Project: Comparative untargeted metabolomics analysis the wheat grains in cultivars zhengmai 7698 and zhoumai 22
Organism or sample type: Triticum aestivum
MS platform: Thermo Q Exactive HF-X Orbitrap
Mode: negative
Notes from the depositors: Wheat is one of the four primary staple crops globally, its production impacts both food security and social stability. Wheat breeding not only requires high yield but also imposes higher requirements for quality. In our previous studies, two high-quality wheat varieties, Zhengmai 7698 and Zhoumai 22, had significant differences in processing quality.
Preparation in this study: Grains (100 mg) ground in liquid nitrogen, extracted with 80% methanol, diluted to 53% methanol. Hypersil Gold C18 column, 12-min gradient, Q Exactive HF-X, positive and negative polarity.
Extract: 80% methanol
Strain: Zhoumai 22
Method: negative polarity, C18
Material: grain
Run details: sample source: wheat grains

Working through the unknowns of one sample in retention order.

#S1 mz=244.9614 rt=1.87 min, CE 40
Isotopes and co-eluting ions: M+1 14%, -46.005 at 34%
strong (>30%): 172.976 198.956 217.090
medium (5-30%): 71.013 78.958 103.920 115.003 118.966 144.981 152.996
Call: Likely inorganic or metal-containing ion. (p = 0.80)

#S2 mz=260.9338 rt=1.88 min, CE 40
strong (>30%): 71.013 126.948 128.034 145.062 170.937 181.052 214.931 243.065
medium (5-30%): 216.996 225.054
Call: Formula: undetermined. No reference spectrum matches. The spectrum may be mixed.

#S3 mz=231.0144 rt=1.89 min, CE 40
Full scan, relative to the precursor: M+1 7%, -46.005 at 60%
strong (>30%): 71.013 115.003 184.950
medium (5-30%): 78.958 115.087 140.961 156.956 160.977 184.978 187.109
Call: The ion at 115.003 would be the monomer if this is a proton-bound dimer. Formula: undetermined. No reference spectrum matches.

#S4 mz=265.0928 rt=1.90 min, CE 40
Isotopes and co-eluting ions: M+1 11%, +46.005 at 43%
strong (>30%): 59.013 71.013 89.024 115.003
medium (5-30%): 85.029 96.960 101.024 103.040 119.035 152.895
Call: Neutral losses: C6H10O4 to 119.035, C6H10O5 to 103.040, C6H12O6 to 85.029. Formula: undetermined. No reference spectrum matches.

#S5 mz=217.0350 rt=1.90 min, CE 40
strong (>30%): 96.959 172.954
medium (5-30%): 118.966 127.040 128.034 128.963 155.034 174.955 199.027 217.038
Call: Formula: undetermined. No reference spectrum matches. The spectrum may be mixed.

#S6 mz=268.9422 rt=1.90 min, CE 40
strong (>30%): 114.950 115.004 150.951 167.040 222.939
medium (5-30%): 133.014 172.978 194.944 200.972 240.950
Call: Likely inorganic or metal-containing ion. (p = 0.80) The spectrum may be mixed.

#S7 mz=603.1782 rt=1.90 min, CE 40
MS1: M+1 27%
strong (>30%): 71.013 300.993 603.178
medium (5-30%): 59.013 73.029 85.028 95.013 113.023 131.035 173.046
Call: Formula: undetermined. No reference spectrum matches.

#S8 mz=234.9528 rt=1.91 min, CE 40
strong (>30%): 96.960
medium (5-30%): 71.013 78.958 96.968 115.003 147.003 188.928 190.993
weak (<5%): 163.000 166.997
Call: Formula: undetermined. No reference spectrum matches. The spectrum may be mixed.

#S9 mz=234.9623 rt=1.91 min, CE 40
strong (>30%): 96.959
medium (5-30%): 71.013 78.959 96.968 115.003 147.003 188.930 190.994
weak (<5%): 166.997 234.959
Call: Formula: undetermined. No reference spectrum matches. The spectrum may be mixed.

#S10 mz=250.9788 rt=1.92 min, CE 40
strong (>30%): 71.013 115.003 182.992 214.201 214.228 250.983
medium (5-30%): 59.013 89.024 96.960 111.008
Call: Formula: undetermined. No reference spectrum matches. The spectrum may be mixed.

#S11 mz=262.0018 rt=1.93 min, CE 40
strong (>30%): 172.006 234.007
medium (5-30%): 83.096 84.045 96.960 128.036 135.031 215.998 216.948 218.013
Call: Tentative composition C8H8NO7S-. (p = 0.60).
Peaks: 234.007 C7H8NO6S- loss of CO | 172.006 C6H6NO3S- loss of C2H2O4 | 96.960 HO4S- | 84.045 C4H6NO-

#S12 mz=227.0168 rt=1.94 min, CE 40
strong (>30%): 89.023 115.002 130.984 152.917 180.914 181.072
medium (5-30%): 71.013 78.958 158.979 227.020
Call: Tentative composition C7H8NaO7-. This ion alone may not settle the call. Some main peaks are unassigned, so the spectrum may be mixed. The spectrum may be mixed.

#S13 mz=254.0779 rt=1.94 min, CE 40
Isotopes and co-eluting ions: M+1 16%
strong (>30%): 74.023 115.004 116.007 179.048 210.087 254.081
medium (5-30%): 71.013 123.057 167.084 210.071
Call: Neutral losses: CO2 to 210.087. Formula: undetermined. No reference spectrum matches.

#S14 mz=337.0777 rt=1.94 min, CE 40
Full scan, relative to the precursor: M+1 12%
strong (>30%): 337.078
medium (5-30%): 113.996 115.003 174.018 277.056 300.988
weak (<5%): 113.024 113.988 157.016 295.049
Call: Neutral losses: C2H4O2 to 277.056. Formula: undetermined. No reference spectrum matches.

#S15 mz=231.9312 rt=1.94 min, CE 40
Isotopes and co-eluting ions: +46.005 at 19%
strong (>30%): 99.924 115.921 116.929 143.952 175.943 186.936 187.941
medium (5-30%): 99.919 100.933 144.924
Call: Likely inorganic or metal-containing ion. (p = 0.80)
